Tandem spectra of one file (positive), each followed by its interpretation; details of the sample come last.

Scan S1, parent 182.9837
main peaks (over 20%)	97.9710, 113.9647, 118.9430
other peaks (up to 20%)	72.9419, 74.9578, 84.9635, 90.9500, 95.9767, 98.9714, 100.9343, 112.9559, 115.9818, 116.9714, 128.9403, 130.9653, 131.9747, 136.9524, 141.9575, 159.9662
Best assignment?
Likely inorganic or metal-containing ion. tR 13.4 min.

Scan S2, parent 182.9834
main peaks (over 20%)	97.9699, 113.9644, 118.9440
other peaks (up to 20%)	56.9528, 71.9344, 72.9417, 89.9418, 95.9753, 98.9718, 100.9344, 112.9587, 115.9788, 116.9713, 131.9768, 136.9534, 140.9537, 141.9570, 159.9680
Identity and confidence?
Likely inorganic or metal-containing ion. tR 14.0 min.

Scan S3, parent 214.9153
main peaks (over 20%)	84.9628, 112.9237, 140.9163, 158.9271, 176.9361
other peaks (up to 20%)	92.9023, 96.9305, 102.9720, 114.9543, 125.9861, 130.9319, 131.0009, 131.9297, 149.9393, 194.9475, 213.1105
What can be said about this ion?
Likely inorganic or metal-containing ion. tR 13.3 min.

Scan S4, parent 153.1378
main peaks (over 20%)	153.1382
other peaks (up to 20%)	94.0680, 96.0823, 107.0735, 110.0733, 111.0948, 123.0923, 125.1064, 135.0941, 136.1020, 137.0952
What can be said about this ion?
Composition C9H17N2+; not identified further. A better scan would help confirm this. tR 13.1 min.
Peak assignments: 96.0823 C6H10N+ loss of C3H7N | 123.0923 C7H11N2+ loss of C2H6 | 125.1064 C7H13N2+ loss of C2H4 | 153.1382 precursor

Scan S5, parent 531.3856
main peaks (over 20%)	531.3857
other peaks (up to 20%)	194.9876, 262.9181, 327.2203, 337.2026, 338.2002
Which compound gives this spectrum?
Tentative composition C27H56NaO8+. Another ion of the same compound would help confirm this. tR 8.2 min.

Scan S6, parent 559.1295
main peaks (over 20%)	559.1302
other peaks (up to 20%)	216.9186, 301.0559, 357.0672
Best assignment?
Likely siloxane background ion. A better scan would help confirm this. tR 9.1 min.

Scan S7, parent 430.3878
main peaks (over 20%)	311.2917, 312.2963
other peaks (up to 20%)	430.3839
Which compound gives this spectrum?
Tentatively bis(2-hydroxyethyl)-methyl-(2-octadecanoyloxyethyl)azanium, CCCCCCCCCCCCCCCCCC(=O)OCC[N+](C)(CCO)CCO or a related isomer (C25H52NO4, [M]+). tR 8.2 min.
Peak assignments: 311.2917 C20H39O2+ | 430.3839 precursor
Chance of each structure: bis(2-hydroxyethyl)-methyl-(2-octadecanoyloxyethyl)azanium, CCCCCCCCCCCCCCCCCC(=O)OCC[N+](C)(CCO)CCO as [M]+ (0.62) | 2-(2-prop-2-enoxyethoxy)ethyl octadecanoate, C=CCOCCOCCOC(=O)CCCCCCCCCCCCCCCCC as [M+NH4]+ (0.04) | 2-[2-[2-(methylamino)ethoxy]ethoxy]ethyl octadecanoate, CCCCCCCCCCCCCCCCCC(=O)OCCOCCOCCNC as [M+H]+ (0.03) | none of these (0.31)

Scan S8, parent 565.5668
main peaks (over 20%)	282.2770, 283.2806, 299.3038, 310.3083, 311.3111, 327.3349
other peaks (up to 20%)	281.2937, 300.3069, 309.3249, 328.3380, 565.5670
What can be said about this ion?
Tentatively N-[2-(hexadecanoylamino)ethyl]octadecanamide, CCCCCCCCCCCCCCCCCC(=O)NCCNC(=O)CCCCCCCCCCCCCCC or a related isomer (C36H72N2O2, [M+H]+). tR 10.2 min.
Peak assignments: 281.2937 C18H37N2+ | 282.2770 C18H36NO+ | 299.3038 C18H39N2O+ | 309.3249 C20H41N2+ | 310.3083 C20H40NO+ | 327.3349 C20H43N2O+ | 565.5670 precursor
Chance of each structure for C36H72N2O2 [M+H]+: N-[2-(hexadecanoylamino)ethyl]octadecanamide, CCCCCCCCCCCCCCCCCC(=O)NCCNC(=O)CCCCCCCCCCCCCCC (0.43) | none of these (0.57)

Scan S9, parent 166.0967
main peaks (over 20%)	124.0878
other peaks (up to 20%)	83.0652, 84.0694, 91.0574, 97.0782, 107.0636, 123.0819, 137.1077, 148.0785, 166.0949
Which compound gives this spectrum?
Ion C8H12N3O+, likely [M+H]+ of C8H11N3O; structure open. A better scan would help confirm this. tR 13.1 min.
Peak assignments: 124.0878 C6H10N3+ loss of C2H2O

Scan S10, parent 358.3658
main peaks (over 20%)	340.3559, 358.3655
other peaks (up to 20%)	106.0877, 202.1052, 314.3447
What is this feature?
Tentative composition C22H48NO2+. tR 7.9 min.
Peak assignments: 106.0877 C4H12NO2+ | 314.3447 C20H44NO+ loss of C2H4O | 340.3559 C22H46NO+ loss of H2O | 358.3655 precursor

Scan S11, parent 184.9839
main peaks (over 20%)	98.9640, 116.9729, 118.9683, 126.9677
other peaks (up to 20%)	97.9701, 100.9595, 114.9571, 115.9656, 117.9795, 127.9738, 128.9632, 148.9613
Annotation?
Likely inorganic or metal-containing ion. tR 13.2 min.

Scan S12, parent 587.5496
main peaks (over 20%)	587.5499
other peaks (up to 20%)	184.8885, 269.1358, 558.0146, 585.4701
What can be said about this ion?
Composition C36H72N2NaO2+; not identified further. Another ion of the same compound would help confirm this. tR 10.0 min.

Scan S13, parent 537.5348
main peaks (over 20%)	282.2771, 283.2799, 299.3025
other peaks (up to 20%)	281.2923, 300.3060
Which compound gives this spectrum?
Tentatively N-[2-(hexadecanoylamino)ethyl]hexadecanamide, CCCCCCCCCCCCCCCC(=O)NCCNC(=O)CCCCCCCCCCCCCCC or a related isomer (C34H68N2O2, [M+H]+). tR 12.3 min.
Peak assignments: 281.2923 C18H37N2+ | 282.2771 C18H36NO+ | 299.3025 C18H39N2O+
Chance of each structure for C34H68N2O2 [M+H]+: N-[2-(hexadecanoylamino)ethyl]hexadecanamide, CCCCCCCCCCCCCCCC(=O)NCCNC(=O)CCCCCCCCCCCCCCC (0.68) | none of these (0.32)

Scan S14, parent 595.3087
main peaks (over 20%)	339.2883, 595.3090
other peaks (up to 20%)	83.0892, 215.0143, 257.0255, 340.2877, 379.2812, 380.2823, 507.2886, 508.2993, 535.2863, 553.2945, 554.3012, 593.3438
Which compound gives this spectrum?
Tentatively CCCCCCCCC=CCCCCCCCC(=O)OCC(O)COC(=O)C(OC(C)=O)C(OC(C)=O)C(=O)O or a related isomer (C29H48O11, [M+Na]+). tR 8.8 min.
Peak assignments: 535.2863 C27H44NaO9+ loss of C2H4O2 | 553.2945 C27H46NaO10+ loss of C2H2O | 595.3090 precursor
Chance of each structure for C29H48O11 [M+Na]+: CCCCCCCCC=CCCCCCCCC(=O)OCC(O)COC(=O)C(OC(C)=O)C(OC(C)=O)C(=O)O (0.57) | none of these (0.43)

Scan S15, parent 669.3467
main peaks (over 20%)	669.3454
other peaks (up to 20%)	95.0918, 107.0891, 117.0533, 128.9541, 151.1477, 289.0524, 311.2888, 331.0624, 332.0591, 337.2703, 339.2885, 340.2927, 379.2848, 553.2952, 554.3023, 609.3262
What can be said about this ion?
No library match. No formula scored well. Mass differences fit C2H4O2 to 609.3262. Low-mass fragments fit 117.0533 C5H9O3+. tR 8.7 min.

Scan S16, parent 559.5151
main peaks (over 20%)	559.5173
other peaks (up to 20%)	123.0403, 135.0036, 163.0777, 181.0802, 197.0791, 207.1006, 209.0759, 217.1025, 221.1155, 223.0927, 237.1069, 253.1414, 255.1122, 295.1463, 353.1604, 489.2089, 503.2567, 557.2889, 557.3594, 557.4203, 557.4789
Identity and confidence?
Likely inorganic or metal-containing ion. A better scan would help confirm this. tR 12.6 min.

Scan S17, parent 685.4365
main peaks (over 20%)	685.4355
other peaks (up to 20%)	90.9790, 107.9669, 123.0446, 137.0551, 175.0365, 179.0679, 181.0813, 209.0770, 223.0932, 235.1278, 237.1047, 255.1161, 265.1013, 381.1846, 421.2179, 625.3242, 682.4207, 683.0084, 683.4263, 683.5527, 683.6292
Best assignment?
Tentative composition C42H63NaO4P+. Another ion of the same compound would help confirm this. tR 12.0 min.

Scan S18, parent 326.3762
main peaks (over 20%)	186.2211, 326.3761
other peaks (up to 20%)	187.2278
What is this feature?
[M]+ of C22H48N: Didecyl-dimethylammonium, CCCCCCCCCC[N+](C)(C)CCCCCCCCCC, or an isomer much like it. Class: Organonitrogen compounds. tR 8.1 min.
Peak assignments: 186.2211 C12H28N+ | 326.3761 precursor
Chance of each structure for C22H48N [M]+: Didecyl-dimethylammonium, CCCCCCCCCC[N+](C)(C)CCCCCCCCCC (0.96) | none of these (0.04)

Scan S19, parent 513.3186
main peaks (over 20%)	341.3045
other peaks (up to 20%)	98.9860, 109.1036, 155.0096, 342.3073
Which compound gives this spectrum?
Likely the lipid LPG 18:0 (C24H49O9P, [M+H]+). tR 8.0 min.
Peak assignments: 155.0096 C3H8O5P+ | 341.3045 C21H41O3+

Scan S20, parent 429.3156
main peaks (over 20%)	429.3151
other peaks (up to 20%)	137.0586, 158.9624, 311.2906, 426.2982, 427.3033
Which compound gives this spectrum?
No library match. Candidate ion formulas, none certain: C24H45O6+ 0.12. tR 8.0 min.

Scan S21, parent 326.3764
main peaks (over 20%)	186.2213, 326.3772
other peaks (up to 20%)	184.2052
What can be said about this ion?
[M]+ of C22H48N; probably Didecyl-dimethylammonium, CCCCCCCCCC[N+](C)(C)CCCCCCCCCC or a near isomer. A better scan would help confirm this. tR 8.2 min.
Peak assignments: 184.2052 C12H26N+ | 186.2213 C12H28N+ | 326.3772 precursor
Chance of each structure for C22H48N [M]+: Didecyl-dimethylammonium, CCCCCCCCCC[N+](C)(C)CCCCCCCCCC (0.89) | none of these (0.11)

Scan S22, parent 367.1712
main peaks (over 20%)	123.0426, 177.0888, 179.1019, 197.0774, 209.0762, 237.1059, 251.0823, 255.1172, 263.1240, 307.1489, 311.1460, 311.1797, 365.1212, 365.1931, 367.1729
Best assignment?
Tentative composition C17H28NaO7+. This spectrum alone may not be enough to confirm it. tR 12.7 min.
Peak assignments: 179.1019 C9H16NaO2+ | 197.0774 C8H14NaO4+ | 209.0762 C9H14NaO4+ | 255.1172 C11H20NaO5+ | 263.1240 C13H20NaO4+ | 307.1489 C15H24NaO5+ loss of C2H4O2 | 311.1797 C15H28NaO5+ loss of C2O2 | 367.1729 precursor

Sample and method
Source given for the study: food metagenome
MS platform: maXis
Study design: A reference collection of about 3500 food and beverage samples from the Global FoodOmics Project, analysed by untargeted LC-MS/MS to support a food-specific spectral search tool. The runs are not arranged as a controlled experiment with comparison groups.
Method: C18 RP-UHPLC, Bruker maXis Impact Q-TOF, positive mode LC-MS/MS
Extract: ethanol
Material: food and beverage
Title: Global Foodomics dataset 3500
Tags: food
